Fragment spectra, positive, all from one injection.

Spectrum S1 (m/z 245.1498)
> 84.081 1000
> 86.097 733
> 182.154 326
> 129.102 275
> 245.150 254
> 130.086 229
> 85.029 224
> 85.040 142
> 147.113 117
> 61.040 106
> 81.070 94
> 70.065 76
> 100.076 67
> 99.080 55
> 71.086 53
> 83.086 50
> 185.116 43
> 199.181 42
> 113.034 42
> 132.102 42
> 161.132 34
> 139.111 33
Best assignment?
C11H21N2O4+; most likely C11H20N2O4 as [M+H]+. No structure assigned. RT = 116 s.
Peak formulas, by exact mass: 70.065: C4H8N+; 71.086: C5H11+; 81.070: C6H9+; 83.086: C6H11+; 84.081: C5H10N+; 85.029: C4H5O2+; 85.040: C3H5N2O+; 86.097: C5H12N+; 99.080: C6H11O+; 100.076: C5H10NO+; 113.034: C4H5N2O2+; 129.102: C6H13N2O+; 130.086: C6H12NO2+; 132.102: C6H14NO2+; 147.113: C6H15N2O2+ (C5H6O2 lost); 185.116: C10H17O3+ (CH4N2O lost); 245.150: C11H21N2O4+ precursor

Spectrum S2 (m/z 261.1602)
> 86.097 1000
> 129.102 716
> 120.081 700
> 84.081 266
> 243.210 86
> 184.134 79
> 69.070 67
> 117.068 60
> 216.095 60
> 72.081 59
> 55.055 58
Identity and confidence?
Ion formula probably C15H21N2O2+. RT = 116 s.
Peak formulas, by exact mass: 55.055: C4H7+; 69.070: C5H9+; 72.081: C4H10N+; 84.081: C5H10N+; 86.097: C5H12N+; 120.081: C8H10N+; 129.102: C6H13N2O+; 184.134: C10H18NO2+ (C5H3N lost)

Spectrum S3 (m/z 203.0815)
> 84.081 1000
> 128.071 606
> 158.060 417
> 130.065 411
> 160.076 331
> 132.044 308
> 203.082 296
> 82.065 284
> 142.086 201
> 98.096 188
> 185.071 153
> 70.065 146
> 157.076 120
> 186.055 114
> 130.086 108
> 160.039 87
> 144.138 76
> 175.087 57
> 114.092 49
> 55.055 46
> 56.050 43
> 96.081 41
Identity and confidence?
Composition C11H11N2O2+; not identified further. RT = 70 s

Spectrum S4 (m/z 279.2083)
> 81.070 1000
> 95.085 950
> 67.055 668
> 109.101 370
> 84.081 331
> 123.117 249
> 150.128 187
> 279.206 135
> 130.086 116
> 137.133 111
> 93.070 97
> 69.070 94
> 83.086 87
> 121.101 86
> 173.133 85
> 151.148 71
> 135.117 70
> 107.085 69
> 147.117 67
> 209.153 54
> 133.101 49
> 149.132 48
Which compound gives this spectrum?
Small ions: 173.133 C13H17+, 151.148 C11H19+, 150.128 C10H16N+, 147.117 C11H15+, 137.133 C10H17+, 135.117 C10H15+, 130.086 C6H12NO2+, 123.117 C9H15+, 109.101 C8H13+, 107.085 C8H11+, 95.085 C7H11+, 93.070 C7H9+, 84.081 C5H10N+, 83.086 C6H11+, 81.070 C6H9+, 69.070 C5H9+, 67.055 C5H7+. Possible markers: 84.081 (lysine or pipecolate immonium). RT = 67 s

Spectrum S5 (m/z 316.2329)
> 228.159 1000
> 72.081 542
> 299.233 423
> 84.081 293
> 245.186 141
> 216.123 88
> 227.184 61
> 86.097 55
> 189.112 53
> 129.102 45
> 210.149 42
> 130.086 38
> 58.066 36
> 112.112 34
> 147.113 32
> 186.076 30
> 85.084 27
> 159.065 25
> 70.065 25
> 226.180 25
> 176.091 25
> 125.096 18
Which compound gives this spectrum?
Small ions: 86.097 C5H12N+, 84.081 C5H10N+, 72.081 C4H10N+. Possible markers: 84.081 (lysine or pipecolate immonium). RT = 60 s

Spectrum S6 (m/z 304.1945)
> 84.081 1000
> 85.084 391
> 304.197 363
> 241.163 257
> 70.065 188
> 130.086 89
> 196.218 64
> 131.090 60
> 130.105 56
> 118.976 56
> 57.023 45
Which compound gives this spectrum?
Small ions: 130.086 C6H12NO2+, 84.081 C5H10N+, 70.065 C4H8N+. Possible markers: 84.081 (lysine or pipecolate immonium), 70.065 (proline immonium). RT = 84 s

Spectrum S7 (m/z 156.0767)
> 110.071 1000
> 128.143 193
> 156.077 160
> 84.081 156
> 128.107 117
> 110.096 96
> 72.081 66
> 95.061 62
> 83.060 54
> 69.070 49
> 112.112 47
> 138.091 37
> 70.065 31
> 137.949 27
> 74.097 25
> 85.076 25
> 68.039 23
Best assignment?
Likely histidine, NC(Cc1c[nH]cn1)C(=O)O or a close isomer (C6H9N3O2, [M+H]+). RT = 73 s.
Ranked candidates for C6H9N3O2 [M+H]+: 0.42 histidine, NC(Cc1c[nH]cn1)C(=O)O; 0.58 not listed
Peak formulas, by exact mass: 69.070: C5H9+ (CHN3O2 lost); 72.081: C4H10N+ (C2N2O2 lost); 83.060: C4H7N2+ (C2H3NO2 lost); 84.081: C5H10N+ (CN2O2 lost); 95.061: C5H7N2+ (CH3NO2 lost); 110.071: C5H8N3+ (CH2O2 lost); 156.077: C6H10N3O2+ precursor

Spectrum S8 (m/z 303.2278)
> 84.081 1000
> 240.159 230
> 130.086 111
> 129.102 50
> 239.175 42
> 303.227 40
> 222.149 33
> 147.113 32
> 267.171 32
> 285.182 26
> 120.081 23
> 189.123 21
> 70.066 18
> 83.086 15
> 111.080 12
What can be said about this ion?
Ranked ion formulas (unconfirmed): C15H31N2O4+ (score 0.84, explains 88%). The first would be C15H30N2O4 as [M+H]+. If C15H31N2O4+: fragments: 240.159 C13H22NO3+, 239.175 C13H23N2O2+, 130.086 C6H12NO2+, 129.102 C6H13N2O+, 84.081 C5H10N+. RT = 83 s

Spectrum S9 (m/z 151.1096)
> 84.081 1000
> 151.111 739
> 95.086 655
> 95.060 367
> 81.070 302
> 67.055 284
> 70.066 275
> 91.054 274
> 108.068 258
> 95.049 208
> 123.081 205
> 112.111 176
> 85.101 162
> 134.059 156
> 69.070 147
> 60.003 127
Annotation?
Small ions: 95.086 C7H11+, 95.060 C5H7N2+, 95.049 C6H7O+, 91.054 C7H7+, 85.101 C6H13+, 84.081 C5H10N+, 81.070 C6H9+, 69.070 C5H9+. Possible markers: 91.054 (benzyl or tropylium), 84.081 (lysine or pipecolate immonium). RT = 78 s

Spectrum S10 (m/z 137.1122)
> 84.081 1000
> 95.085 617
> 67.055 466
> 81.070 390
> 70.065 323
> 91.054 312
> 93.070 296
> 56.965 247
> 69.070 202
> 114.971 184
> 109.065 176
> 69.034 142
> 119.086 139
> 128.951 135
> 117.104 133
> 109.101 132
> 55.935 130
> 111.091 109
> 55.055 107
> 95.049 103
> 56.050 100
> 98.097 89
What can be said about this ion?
Unassigned. RT = 68 s

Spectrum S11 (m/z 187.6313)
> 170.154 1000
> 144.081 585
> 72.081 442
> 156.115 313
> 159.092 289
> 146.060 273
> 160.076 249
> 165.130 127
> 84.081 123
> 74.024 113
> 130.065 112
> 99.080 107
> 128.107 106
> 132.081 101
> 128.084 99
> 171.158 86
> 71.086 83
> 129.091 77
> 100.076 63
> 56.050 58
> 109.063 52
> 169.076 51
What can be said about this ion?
Unassigned. RT = 114 s

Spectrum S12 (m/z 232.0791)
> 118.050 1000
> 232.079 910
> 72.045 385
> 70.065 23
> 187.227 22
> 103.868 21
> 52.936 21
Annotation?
Small ions: 118.050 C4H8NO3+, 72.045 C3H6NO+. Ranked ion formulas (unconfirmed): C7H15NNaO6+ (score 0.34, explains 80%). RT = 113 s

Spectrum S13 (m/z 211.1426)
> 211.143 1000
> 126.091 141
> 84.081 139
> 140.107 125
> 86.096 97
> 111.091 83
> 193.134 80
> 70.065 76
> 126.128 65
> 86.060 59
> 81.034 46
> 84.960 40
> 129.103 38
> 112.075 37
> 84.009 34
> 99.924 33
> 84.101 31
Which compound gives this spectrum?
Small ions: 140.107 C8H14NO+, 129.103 C6H13N2O+, 126.128 C8H16N+, 126.091 C7H12NO+, 112.075 C6H10NO+, 111.091 C6H11N2+, 86.096 C5H12N+, 86.060 C4H8NO+, 84.081 C5H10N+, 81.034 C5H5O+, 70.065 C4H8N+. Possible markers: 86.096 (leucine or isoleucine immonium), 84.081 (lysine or pipecolate immonium), 70.065 (proline immonium). RT = 58 s

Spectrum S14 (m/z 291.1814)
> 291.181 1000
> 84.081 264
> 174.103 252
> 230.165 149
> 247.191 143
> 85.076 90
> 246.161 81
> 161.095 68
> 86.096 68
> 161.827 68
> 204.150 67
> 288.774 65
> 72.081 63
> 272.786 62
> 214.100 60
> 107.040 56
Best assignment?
Losses from the precursor: CO2 to 247.191. Small ions: 174.103 C10H12N3+, 86.096 C5H12N+, 85.076 C4H9N2+, 84.081 C5H10N+, 72.081 C4H10N+. Possible markers: 86.096 (leucine or isoleucine immonium), 84.081 (lysine or pipecolate immonium). Ranked ion formulas (unconfirmed): C15H23N4O2+ (score 0.47, explains 67%). RT = 63 s

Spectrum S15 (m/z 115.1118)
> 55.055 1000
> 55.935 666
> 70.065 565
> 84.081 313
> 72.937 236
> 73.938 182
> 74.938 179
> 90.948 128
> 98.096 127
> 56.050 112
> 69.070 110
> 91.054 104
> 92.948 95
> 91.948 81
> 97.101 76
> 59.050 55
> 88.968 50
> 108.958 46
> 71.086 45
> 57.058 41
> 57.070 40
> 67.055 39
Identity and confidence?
Losses from the precursor: C2H6O to 69.070. Small ions: 97.101 C7H13+, 84.081 C5H10N+, 70.065 C4H8N+, 69.070 C5H9+, 59.050 C3H7O+, 56.050 C3H6N+, 55.055 C4H7+. Possible markers: 84.081 (lysine or pipecolate immonium), 70.065 (proline immonium). RT = 64 s

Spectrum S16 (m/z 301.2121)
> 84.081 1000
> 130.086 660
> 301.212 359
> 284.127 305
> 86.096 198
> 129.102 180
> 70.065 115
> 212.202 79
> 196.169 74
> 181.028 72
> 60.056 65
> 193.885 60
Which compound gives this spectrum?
C15H29N2O4+; most likely C15H28N2O4 as [M+H]+. No structure assigned. RT = 73 s.
Ranked candidates for C15H28N2O4 [M+H]+: 0.09 6-amino-2-(8-oxononanoylamino)hexanoic acid, CC(=O)CCCCCCC(=O)NC(CCCCN)C(=O)O; 0.09 6-amino-2-(9-oxononanoylamino)hexanoic acid, NCCCCC(NC(=O)CCCCCCCC=O)C(=O)O; 0.82 not listed
Peak formulas, by exact mass: 70.065: C4H8N+; 84.081: C5H10N+; 86.096: C5H12N+; 129.102: C6H13N2O+; 130.086: C6H12NO2+; 196.169: C12H22NO+; 212.202: C13H26NO+ (C2H3NO3 lost); 301.212: C15H29N2O4+ precursor

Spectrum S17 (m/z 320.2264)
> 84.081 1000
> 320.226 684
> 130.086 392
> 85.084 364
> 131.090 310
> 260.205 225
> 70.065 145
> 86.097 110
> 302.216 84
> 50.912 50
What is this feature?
Ion formula probably C15H31N2O5+. The selected precursor is its M+1 isotope peak. RT = 65 s

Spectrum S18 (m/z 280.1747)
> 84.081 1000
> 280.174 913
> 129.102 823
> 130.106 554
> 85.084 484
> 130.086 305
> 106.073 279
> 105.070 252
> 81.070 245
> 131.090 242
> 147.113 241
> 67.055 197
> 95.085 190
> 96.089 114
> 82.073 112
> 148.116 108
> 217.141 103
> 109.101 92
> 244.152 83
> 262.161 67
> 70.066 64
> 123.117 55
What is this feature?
Small ions: 147.113 C6H15N2O2+, 130.086 C6H12NO2+, 129.102 C6H13N2O+, 123.117 C9H15+, 109.101 C8H13+, 105.070 C8H9+, 95.085 C7H11+, 84.081 C5H10N+, 81.070 C6H9+, 70.066 C4H8N+, 67.055 C5H7+. Possible markers: 84.081 (lysine or pipecolate immonium). RT = 110 s

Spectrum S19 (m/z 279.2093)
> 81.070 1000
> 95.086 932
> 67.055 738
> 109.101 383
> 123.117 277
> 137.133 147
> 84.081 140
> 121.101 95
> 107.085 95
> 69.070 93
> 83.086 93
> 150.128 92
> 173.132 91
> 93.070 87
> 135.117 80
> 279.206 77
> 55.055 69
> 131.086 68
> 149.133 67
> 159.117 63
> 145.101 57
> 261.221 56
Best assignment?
Small ions: 173.132 C13H17+, 159.117 C12H15+, 149.133 C11H17+, 145.101 C11H13+, 137.133 C10H17+, 135.117 C10H15+, 131.086 C10H11+, 123.117 C9H15+, 109.101 C8H13+, 107.085 C8H11+, 95.086 C7H11+, 93.070 C7H9+, 83.086 C6H11+, 81.070 C6H9+, 69.070 C5H9+, 67.055 C5H7+. RT = 97 s

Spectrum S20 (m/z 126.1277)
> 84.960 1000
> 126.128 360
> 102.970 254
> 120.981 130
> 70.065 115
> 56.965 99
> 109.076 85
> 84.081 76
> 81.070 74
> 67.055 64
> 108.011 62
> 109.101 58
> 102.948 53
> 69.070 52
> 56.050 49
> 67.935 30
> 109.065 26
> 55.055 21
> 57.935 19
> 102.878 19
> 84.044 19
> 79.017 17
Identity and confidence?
Composition C8H16N+; not identified further. Another ion of the same compound would help confirm this. Much of the strong signal is not assigned to this ion. RT = 102 s

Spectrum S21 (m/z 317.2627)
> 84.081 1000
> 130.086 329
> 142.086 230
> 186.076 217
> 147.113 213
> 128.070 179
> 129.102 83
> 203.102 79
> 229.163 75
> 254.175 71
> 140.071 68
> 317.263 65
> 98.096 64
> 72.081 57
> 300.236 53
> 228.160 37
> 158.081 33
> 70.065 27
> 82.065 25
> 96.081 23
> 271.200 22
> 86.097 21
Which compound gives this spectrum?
Ion formula probably C16H34N3O3+. The selected precursor is its M+1 isotope peak. RT = 63 s

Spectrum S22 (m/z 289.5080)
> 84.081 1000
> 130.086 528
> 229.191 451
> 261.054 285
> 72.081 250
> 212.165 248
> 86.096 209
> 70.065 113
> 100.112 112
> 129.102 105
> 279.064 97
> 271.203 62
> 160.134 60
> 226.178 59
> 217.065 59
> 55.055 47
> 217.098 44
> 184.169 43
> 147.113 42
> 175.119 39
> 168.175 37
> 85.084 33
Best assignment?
Small ions: 86.096 C5H12N+, 84.081 C5H10N+, 72.081 C4H10N+, 70.065 C4H8N+. Possible markers: 86.096 (leucine or isoleucine immonium), 84.081 (lysine or pipecolate immonium). RT = 58 s

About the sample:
Source given for the study: environmental samples
Acquired on: Q Exactive
This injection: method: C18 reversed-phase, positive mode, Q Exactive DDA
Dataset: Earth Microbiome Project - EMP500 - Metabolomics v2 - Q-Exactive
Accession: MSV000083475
